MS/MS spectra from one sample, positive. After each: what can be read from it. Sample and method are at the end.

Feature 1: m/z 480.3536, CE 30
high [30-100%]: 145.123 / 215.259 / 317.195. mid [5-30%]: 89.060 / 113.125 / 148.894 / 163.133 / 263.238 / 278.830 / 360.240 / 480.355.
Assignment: Fragments with one fitting formula: 163.133 C8H19O3+, 145.123 C8H17O2+, 89.060 C4H9O2+. Commonly read as 89.060 (polyethylene glycol unit), though other structures fit. RT 1.0 min.

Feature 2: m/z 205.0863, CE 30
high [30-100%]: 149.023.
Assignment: Ion formula C12H13O3+; adduct and structure open. May be an in-source fragment. RT 2.3 min.
Peak formulas, by exact mass: 149.023 = C8H5O3+ loss of C4H8

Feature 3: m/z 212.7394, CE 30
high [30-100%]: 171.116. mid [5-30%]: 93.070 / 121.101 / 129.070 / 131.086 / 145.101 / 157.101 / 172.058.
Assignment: No annotation. RT 3.9 min.

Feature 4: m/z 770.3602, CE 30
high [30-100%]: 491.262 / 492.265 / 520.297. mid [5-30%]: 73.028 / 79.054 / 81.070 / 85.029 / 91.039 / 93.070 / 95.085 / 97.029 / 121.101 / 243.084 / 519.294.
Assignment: Fragments with one fitting formula: 121.101 C9H13+, 97.029 C5H5O2+, 95.085 C7H11+, 93.070 C7H9+, 91.039 C3H7O3+, 85.029 C4H5O2+, 81.070 C6H9+, 79.054 C6H7+, 73.028 C3H5O2+. The spectrum may be mixed. RT 3.9 min.

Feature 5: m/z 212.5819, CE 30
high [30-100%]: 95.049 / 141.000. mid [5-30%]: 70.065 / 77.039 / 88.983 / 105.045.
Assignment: No annotation. RT 4.3 min.

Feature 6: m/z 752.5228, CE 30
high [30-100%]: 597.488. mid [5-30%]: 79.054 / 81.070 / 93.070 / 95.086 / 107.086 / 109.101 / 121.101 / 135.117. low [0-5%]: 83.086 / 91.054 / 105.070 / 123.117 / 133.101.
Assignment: Likely formula C40H76NO8P ([M+Na]+, ion C40H76NNaO8P+). Likely class: Glycerophospholipids. This ion alone may not settle the call. RT 4.4 min.
Peak formulas, by exact mass: 597.488 = C39H65O4+ | 135.117 = C10H15+ | 121.101 = C9H13+ | 109.101 = C8H13+ | 107.086 = C8H11+ | 95.086 = C7H11+ | 93.070 = C7H9+ | 91.054 = C7H7+ | 81.070 = C6H9+ | 79.054 = C6H7+

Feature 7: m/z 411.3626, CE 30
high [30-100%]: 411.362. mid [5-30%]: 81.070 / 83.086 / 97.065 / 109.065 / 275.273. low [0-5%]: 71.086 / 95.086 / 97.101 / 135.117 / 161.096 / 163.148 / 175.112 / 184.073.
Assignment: Ion formula C29H47O+; adduct and structure open. Likely class: Steroids and steroid derivatives. This scan alone may not settle the call. RT 4.9 min.
Peak formulas, by exact mass: 411.362 = C29H47O+ (precursor) | 275.273 = C20H35+ | 175.112 = C12H15O+ | 163.148 = C12H19+ | 161.096 = C11H13O+ | 135.117 = C10H15+ | 109.065 = C7H9O+ | 97.101 = C7H13+ | 97.065 = C6H9O+ | 95.086 = C7H11+ | 83.086 = C6H11+ | 81.070 = C6H9+ | 71.086 = C5H11+

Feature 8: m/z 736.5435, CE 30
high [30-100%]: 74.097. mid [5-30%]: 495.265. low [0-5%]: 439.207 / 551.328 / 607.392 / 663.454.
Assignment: Fragments with one fitting formula: 74.097 C4H12N+. Candidate ion formulas, none certain: C46H75NO4P+ (score 0.37, explains 92%). RT 5.9 min.

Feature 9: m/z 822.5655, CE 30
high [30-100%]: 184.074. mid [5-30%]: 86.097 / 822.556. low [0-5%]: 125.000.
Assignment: Likely formula C46H80NO9P ([M+H]+, ion C46H81NO9P+). RT 7.0 min.
Peak formulas, by exact mass: 822.556 = C46H81NO9P+ (precursor) | 184.074 = C5H15NO4P+ | 125.000 = C2H6O4P+ | 86.097 = C5H12N+

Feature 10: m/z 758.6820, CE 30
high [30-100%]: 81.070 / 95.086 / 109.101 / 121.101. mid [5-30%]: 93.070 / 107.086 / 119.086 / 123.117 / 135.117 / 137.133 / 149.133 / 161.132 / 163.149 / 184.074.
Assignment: Candidate ion formulas, none certain: C52H88NO2+ (score 0.86, explains 92%). The first would be C52H84O2 as [M+NH4]+. Assuming C52H88NO2+: fragments: 163.149 C12H19+, 161.132 C12H17+, 149.133 C11H17+, 137.133 C10H17+, 135.117 C10H15+, 123.117 C9H15+, 121.101 C9H13+, 119.086 C9H11+, 109.101 C8H13+, 107.086 C8H11+, 95.086 C7H11+, 93.070 C7H9+, 81.070 C6H9+. RT 9.1 min.

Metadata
Sample origin: Arabidopsis thaliana
Instrument: Thermo Q Exactive HF hybrid Orbitrap
Material: plant tissue
Method: lipidomics, CSH C18, positive mode
Project: Arabidopsis Nit1 knockout metabolomics
